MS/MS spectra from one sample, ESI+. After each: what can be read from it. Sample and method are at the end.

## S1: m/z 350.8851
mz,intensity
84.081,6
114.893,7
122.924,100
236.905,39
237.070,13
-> Likely inorganic or metal-containing ion. Confidence 0.80. RT 16 s.

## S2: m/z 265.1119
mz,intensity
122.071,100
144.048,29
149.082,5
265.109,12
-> The ion is C12H17N4OS+. Likely class: Diazines. A better scan would help confirm this. Confidence 0.94. RT 42 s.
Fragment ions: 122.071 C6H8N3+ | 144.048 C6H10NOS+ | 149.082 C7H9N4+ | 265.109 precursor

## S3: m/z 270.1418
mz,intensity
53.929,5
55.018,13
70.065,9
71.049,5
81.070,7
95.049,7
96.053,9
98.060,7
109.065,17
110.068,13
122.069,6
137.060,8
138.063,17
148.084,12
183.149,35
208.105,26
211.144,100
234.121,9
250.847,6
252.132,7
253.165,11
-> Small ions: 98.060 C5H8NO+, 81.070 C6H9+, 70.065 C4H8N+. RT 47 s.

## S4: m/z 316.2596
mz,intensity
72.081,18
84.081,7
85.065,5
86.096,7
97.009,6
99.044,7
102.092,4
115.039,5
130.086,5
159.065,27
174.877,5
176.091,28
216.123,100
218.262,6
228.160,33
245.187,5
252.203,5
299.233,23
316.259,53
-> Mass differences fit NH3 to 299.233. Small ions: 99.044 C5H7O2+, 86.096 C5H12N+, 85.065 C5H9O+, 84.081 C5H10N+, 72.081 C4H10N+. RT 73 s.

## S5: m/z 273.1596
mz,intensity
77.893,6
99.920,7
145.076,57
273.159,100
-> C16H21N2O2+; most likely C16H20N2O2 as [M+H]+. No structure assigned. Confidence 0.85. RT 133 s.
Fragment ions: 145.076 C9H9N2+ | 273.159 precursor
Possible structures for C16H20N2O2 [M+H]+ (probability): 0.11 1-(1H-benzimidazol-2-yl)ethyl cyclohexanecarboxylate, CC(OC(=O)C1CCCCC1)c1nc2ccccc2[nH]1 | 0.03 1-(1H-benzimidazol-2-yl)ethyl 3-cyclopropylbutanoate, CC(OC(=O)CC(C)C1CC1)c1nc2ccccc2[nH]1 | 0.86 something else

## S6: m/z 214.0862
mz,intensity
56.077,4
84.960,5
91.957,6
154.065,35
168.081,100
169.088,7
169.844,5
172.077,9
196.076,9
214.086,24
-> C13H12NO2+; most likely C13H11NO2 as [M+H]+. No structure assigned. Confidence 0.72. RT 137 s.
Fragment ions: 154.065 C11H8N+ (C2H4O2 lost) | 168.081 C12H10N+ (CH2O2 lost) | 196.076 C13H10NO+ (H2O lost) | 214.086 precursor

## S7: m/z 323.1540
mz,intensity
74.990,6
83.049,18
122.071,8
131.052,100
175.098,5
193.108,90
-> Small ions: 122.071 C6H8N3+, 83.049 C5H7O+. Ranked ion formulas (unconfirmed): C15H23N4O2S+ (78% of fragment height). RT 141 s.

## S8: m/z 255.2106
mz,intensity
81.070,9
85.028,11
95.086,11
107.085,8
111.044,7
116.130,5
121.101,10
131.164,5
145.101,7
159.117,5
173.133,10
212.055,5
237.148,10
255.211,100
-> Tentative composition C19H27+. Confidence 0.76. RT 147 s.
Fragment ions: 81.070 C6H9+ | 95.086 C7H11+ | 107.085 C8H11+ | 145.101 C11H13+ | 159.117 C12H15+ (C7H12 lost) | 173.133 C13H17+ (C6H10 lost) | 255.211 precursor

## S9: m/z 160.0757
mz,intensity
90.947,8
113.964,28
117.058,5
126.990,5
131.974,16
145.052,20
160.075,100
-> The ion is C10H10NO+. RT 149 s.

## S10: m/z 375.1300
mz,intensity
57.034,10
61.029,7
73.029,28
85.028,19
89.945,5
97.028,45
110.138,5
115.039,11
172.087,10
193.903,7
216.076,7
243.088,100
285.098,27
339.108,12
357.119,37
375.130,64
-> C17H19N4O6+; most likely C17H18N4O6 as [M+H]+. No structure assigned. Likely class: Pteridines and derivatives. Confidence 0.98. RT 158 s.
Fragment ions: 57.034 C3H5O+ | 61.029 C2H5O2+ | 73.029 C3H5O2+ | 85.028 C4H5O2+ | 97.028 C5H5O2+ | 115.039 C5H7O3+ | 172.087 C10H10N3+ | 216.076 C11H10N3O2+ | 243.088 C12H11N4O2+ | 285.098 C14H13N4O3+ (C3H6O3 lost) | 339.108 C17H15N4O4+ (2 H2O lost) | 357.119 C17H17N4O5+ (H2O lost) | 375.130 precursor
Possible structures for C17H18N4O6 [M+H]+ (probability): 0.30 Vitamin B2 aldehyde, Cc1cc2nc3c(=O)[nH]c(=O)nc-3n(CC(O)C(O)C(O)C=O)c2cc1C | 0.14 Cc1cc2nc3c(=O)[nH]c(=O)nc-3n(CC3OC(O)C(O)C3O)c2cc1C | 0.56 something else

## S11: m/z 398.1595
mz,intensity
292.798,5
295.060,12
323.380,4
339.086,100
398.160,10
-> Tentative composition C22H24NO6+. Confidence 0.85. RT 170 s.
Fragment ions: 295.060 C17H11O5+ | 339.086 C19H15O6+ (C3H9N lost) | 398.160 precursor

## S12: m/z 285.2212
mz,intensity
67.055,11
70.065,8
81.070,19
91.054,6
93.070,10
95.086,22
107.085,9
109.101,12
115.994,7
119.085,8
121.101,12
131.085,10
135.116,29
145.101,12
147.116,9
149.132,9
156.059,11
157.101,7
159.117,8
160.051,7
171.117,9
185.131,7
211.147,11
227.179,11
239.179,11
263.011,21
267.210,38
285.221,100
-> Mass differences fit H2O to 267.210, C2H6O to 239.179. Small ions: 159.117 C12H15+, 157.101 C12H13+, 149.132 C11H17+, 145.101 C11H13+, 131.085 C10H11+, 119.085 C9H11+, 109.101 C8H13+, 107.085 C8H11+, 95.086 C7H11+, 93.070 C7H9+, 91.054 C7H7+, 81.070 C6H9+, 70.065 C4H8N+, 67.055 C5H7+. Often a marker: 91.054 (benzyl or tropylium), 70.065 (proline immonium); isomers are possible. RT 173 s.

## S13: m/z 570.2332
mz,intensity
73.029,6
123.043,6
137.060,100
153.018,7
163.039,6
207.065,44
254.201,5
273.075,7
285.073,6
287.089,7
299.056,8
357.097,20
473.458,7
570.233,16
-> Small ions: 137.060 C8H9O2+, 73.029 C3H5O2+. RT 174 s.

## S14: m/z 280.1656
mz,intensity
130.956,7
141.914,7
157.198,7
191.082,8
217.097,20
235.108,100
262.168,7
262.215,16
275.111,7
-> Tentative composition C14H22N3O3+. Confidence 0.60. RT 176 s.
Fragment ions: 191.082 C10H11N2O2+ (C4H11NO lost) | 217.097 C12H13N2O2+ (C2H9NO lost) | 235.108 C12H15N2O3+ (C2H7N lost)

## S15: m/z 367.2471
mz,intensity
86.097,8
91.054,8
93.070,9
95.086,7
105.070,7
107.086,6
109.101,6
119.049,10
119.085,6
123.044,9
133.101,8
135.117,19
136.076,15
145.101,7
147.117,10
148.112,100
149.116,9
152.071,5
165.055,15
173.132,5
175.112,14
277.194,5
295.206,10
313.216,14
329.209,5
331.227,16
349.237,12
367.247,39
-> Tentative composition C21H35O5+. This ion alone may not settle the call. RT 178 s.

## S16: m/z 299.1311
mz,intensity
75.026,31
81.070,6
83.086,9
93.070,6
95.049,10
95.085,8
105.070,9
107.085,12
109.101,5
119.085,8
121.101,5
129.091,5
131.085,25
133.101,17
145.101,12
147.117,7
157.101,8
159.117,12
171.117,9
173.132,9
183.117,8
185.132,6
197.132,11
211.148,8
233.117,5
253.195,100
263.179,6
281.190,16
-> Small ions: 173.132 C13H17+, 171.117 C13H15+, 159.117 C12H15+, 157.101 C12H13+, 145.101 C11H13+, 131.085 C10H11+, 129.091 C7H13O2+, 119.085 C9H11+, 109.101 C8H13+, 107.085 C8H11+, 105.070 C8H9+, 95.085 C7H11+, 95.049 C6H7O+, 93.070 C7H9+, 83.086 C6H11+, 81.070 C6H9+. RT 180 s.

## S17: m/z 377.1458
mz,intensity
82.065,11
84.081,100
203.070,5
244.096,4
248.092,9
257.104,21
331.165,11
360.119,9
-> Ranked ion formulas (unconfirmed): C17H21N4O6+ (88% of fragment height). Top candidate: [M+H]+ of C17H20N4O6. If C17H21N4O6+: fragments: 360.119 C17H18N3O6+, 257.104 C13H13N4O2+, 248.092 C13H14NO4+, 244.096 C14H14NO3+, 203.070 C12H11O3+, 84.081 C5H10N+, 82.065 C5H8N+. RT 182 s.

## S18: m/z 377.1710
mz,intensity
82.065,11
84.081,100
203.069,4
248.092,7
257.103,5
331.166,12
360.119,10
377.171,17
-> Mass differences fit CH2O2 to 331.166. Small ions: 84.081 C5H10N+, 82.065 C5H8N+. Often a marker: 84.081 (lysine or pipecolate immonium); isomers are possible. RT 184 s.

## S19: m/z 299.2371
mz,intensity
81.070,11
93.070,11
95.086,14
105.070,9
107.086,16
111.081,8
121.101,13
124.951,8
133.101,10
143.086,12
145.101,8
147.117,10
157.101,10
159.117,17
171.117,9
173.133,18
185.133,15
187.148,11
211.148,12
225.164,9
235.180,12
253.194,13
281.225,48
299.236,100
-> The ion is C21H31O+. Likely class: Steroids and steroid derivatives. Confidence 1.00. RT 186 s.
Fragment ions: 81.070 C6H9+ | 93.070 C7H9+ | 95.086 C7H11+ | 105.070 C8H9+ | 107.086 C8H11+ | 111.081 C7H11O+ | 143.086 C11H11+ | 145.101 C11H13+ | 157.101 C12H13+ | 159.117 C12H15+ | 171.117 C13H15+ | 173.133 C13H17+ | 185.133 C14H17+ | 187.148 C14H19+ | 211.148 C16H19+ (C5H12O lost) | 225.164 C17H21+ (C4H10O lost) | 253.194 C19H25+ (C2H6O lost) | 299.236 precursor
Possible structures (probability): 0.43 5beta-pregnan-3,20-dione, CC(=O)C1CCC2C3CCC4CC(=O)CCC4(C)C3CCC12C as [M+H-H2O]+ | 0.11 CC(=O)C1CCC2C3C=CC4=CCCCC4(C)C3CCC12C as [M+H]+ | 0.46 something else

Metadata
Source given for the study: environmental samples
Acquired on: Q Exactive
Run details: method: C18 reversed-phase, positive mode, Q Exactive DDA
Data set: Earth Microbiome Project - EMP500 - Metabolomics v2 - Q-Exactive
